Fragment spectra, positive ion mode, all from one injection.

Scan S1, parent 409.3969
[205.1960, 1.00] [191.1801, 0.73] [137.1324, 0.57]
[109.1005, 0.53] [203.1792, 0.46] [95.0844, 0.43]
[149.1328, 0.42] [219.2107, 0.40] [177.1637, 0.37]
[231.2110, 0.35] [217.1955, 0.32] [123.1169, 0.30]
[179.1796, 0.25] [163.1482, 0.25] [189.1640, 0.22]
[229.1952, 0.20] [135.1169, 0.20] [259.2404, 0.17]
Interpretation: Unknown. Retention 19.9 min.

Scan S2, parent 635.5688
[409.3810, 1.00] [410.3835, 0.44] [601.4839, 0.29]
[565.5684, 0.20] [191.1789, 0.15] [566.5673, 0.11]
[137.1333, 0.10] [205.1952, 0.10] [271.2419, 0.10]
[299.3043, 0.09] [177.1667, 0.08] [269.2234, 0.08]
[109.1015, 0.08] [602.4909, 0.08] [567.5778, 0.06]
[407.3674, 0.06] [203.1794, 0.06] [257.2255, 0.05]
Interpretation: Low-mass fragments fit 137.1333 C10H17+, 109.1015 C8H13+. Retention 19.9 min.

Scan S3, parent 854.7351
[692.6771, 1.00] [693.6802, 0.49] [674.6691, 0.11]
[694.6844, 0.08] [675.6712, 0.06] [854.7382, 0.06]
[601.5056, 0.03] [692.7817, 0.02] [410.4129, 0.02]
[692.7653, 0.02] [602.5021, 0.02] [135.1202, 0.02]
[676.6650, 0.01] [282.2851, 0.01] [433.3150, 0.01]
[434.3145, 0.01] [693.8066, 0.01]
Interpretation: Precursor loses C6H10O5 to 692.6771, C6H12O6 to 674.6691. Retention 20.0 min.

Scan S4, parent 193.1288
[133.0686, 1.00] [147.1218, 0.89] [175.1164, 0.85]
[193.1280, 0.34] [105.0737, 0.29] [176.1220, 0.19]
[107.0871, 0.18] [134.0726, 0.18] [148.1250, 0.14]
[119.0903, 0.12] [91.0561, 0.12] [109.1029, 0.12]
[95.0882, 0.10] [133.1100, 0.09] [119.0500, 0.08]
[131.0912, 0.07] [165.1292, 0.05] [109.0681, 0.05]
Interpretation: Precursor loses H2O to 175.1164, CH2O2 to 147.1218. Retention 20.0 min.

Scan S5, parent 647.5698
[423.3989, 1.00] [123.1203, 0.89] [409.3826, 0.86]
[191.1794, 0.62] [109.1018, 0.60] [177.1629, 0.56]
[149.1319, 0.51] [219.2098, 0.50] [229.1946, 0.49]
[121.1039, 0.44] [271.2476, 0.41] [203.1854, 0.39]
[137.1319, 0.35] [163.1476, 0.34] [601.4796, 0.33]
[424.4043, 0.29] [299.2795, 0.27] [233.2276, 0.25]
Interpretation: Low-mass fragments fit 109.1018 C8H13+. Retention 19.8 min.

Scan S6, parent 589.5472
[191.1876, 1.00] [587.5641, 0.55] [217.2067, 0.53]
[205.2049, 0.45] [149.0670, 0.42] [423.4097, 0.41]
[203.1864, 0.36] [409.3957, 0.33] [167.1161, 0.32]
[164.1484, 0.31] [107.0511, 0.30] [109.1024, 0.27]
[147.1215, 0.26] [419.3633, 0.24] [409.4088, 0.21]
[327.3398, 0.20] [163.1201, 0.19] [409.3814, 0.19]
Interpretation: Low-mass fragments fit 109.1024 C8H13+. Retention 20.0 min.

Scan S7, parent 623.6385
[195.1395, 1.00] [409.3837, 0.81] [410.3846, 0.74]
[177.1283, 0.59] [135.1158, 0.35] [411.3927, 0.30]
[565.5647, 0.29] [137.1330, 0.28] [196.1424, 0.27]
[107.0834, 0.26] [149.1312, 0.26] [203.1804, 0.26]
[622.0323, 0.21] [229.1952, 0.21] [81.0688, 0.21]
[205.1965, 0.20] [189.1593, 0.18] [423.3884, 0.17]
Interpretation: Low-mass fragments fit 137.1330 C10H17+. Retention 19.9 min.

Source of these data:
Organism or sample type: Euphorbia globosa
Mass spectrometer: Maxis II q-TOF
Preparation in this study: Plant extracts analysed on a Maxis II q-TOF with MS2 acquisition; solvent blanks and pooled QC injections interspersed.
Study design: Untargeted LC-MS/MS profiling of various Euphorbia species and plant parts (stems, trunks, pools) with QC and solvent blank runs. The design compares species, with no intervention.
Title: Various plant parts
MassIVE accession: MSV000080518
